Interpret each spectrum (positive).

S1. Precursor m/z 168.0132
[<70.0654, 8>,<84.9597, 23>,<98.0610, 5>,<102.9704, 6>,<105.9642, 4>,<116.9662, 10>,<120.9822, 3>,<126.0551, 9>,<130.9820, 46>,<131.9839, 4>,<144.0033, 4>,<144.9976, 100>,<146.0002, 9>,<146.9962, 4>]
Not annotated. Retention time: 0.4 min.

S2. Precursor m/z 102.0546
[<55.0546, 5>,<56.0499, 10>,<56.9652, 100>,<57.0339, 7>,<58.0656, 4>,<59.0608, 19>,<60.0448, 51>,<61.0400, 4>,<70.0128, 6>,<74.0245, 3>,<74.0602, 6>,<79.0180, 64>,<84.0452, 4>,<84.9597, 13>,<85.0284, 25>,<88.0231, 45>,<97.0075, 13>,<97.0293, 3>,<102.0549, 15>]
Precursor loses NH3 to 85.0284, C2H2O to 60.0448. Ion formula probably C4H8NO2+. Much of the strong signal is not assigned to this ion. Retention time: 0.5 min.

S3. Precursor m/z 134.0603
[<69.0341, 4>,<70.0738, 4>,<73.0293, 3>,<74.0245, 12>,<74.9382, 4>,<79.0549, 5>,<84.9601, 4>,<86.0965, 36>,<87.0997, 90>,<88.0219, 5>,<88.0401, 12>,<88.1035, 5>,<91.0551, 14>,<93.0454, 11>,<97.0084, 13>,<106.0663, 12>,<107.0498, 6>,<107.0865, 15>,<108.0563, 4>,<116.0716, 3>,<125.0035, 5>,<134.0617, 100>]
Precursor loses CO to 106.0663, HNCO to 91.0551. Ion formula probably C8H8NO+. Much of the strong signal is not assigned to this ion. Retention time: 0.8 min.

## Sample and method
Acquired on: Q-Exactive
Run details: run type: blank
Study: Mouse Fecal Metabolites
